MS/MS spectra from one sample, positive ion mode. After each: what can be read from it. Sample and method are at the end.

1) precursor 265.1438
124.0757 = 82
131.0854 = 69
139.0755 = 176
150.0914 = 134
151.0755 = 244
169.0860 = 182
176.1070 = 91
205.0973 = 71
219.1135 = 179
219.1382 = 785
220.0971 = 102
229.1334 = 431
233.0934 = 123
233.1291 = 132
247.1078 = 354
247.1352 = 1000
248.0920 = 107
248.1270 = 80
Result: Precursor loses CH2O2 to 219.1382. Fragments with one fitting formula: 151.0755 C9H11O2+, 139.0755 C8H11O2+, 131.0854 C10H11+. RT 3.3 min.

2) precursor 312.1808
138.0914 = 35 = C8H12NO+
168.1016 = 28 = C9H14NO2+
220.0961 = 29
234.1491 = 53 = C14H20NO2+ (C2H6O3 lost)
248.0918 = 52
248.1271 = 48
250.1808 = 80 = C15H24NO2+ (CH2O3 lost)
252.1229 = 28 = C13H18NO4+ (C3H8O lost)
266.1014 = 44
276.0879 = 36
276.1239 = 30
276.1595 = 77 = C16H22NO3+ (2 H2O lost)
277.1094 = 33
294.0978 = 109
294.1346 = 106
294.1703 = 138 = C16H24NO4+ (H2O lost)
295.1262 = 56
312.1808 = 1000 = C16H26NO5+ (precursor)
Result: Best ion formula, uncertain: C16H26NO5+. (p = 0.86). RT 3.2 min.

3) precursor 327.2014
89.0598 = 1000 = C4H9O2+
133.0859 = 549 = C6H13O3+
177.1123 = 107 = C8H17O4+
310.1257 = 42
327.2001 = 162 = C14H31O8+ (precursor)
Result: [M+H]+ of C14H30O8; probably heptaethylene glycol, OCCOCCOCCOCCOCCOCCOCCO or a near isomer. (p = 0.70). RT 3.3 min.
Ranked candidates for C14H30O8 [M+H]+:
- heptaethylene glycol, OCCOCCOCCOCCOCCOCCOCCO, p=14%
- none of these, p=86%

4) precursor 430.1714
131.0702 = 214 = C6H11O3+
231.1022 = 201 = C14H15O3+
271.0964 = 207 = C16H15O4+
285.1123 = 290 = C17H17O4+
287.1282 = 199 = C17H19O4+
303.1230 = 244 = C17H19O5+
331.1176 = 563 = C18H19O6+ (CH9NO4 lost)
335.1124 = 201 = C17H19O7+ (C2H9NO3 lost)
349.0916 = 424 = C17H17O8+ (C2H11NO2 lost)
349.1283 = 576 = C18H21O7+ (CH7NO3 lost)
359.1128 = 364 = C19H19O7+ (H9NO3 lost)
367.0991 = 321
367.1411 = 300
377.0852 = 237
377.1241 = 713 = C19H21O8+ (2 H2O + NH3 lost)
395.0953 = 470
395.1380 = 1000
413.1516 = 275
Result: Likely formula C19H24O10 ([M+NH4]+, ion C19H28NO10+). (p = 0.96). RT 3.3 min.

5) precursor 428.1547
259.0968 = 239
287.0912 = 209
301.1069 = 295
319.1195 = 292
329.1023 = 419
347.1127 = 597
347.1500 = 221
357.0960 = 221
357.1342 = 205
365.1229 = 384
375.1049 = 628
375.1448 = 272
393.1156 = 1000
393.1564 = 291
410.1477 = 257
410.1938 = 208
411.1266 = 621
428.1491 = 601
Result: No confident match or formula. RT 3.3 min.

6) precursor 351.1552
99.0441 = 23 = C5H7O2+
157.1012 = 24 = C12H13+
241.1222 = 30 = C16H17O2+
259.0998 = 24
273.1210 = 35 = C12H19NO6+•
287.0982 = 43
287.1343 = 38
291.1325 = 35
301.1187 = 63 = C16H17N2O4+ (CH6O2 lost)
305.1064 = 46
305.1460 = 41
315.0918 = 24
315.1306 = 63
319.1288 = 137 = C16H19N2O5+ (CH4O lost)
333.1041 = 100
333.1440 = 298 = C17H21N2O5+ (H2O lost)
334.1331 = 38
351.1554 = 1000 = C17H23N2O6+ (precursor)
Result: Best ion formula, uncertain: C17H23N2O6+. (p = 0.85). RT 3.2 min.

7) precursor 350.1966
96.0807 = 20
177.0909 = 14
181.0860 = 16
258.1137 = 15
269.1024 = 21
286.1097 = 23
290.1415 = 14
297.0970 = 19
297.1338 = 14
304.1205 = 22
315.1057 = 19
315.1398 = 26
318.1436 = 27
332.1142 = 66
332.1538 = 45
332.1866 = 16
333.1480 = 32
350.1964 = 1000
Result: Best ion formula, uncertain: C19H28NO5+. This scan alone may not settle the call. RT 3.3 min.

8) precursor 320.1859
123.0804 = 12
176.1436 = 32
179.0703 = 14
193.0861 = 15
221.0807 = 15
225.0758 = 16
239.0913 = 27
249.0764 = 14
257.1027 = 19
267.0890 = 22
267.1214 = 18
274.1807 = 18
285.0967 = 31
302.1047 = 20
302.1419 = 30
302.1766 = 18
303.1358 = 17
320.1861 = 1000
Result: Best ion formula, uncertain: C18H26NO4+. This scan alone may not settle the call. RT 3.3 min.

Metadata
Source given for the study: environmental samples
Mass spectrometer: Q Exactive
Sample: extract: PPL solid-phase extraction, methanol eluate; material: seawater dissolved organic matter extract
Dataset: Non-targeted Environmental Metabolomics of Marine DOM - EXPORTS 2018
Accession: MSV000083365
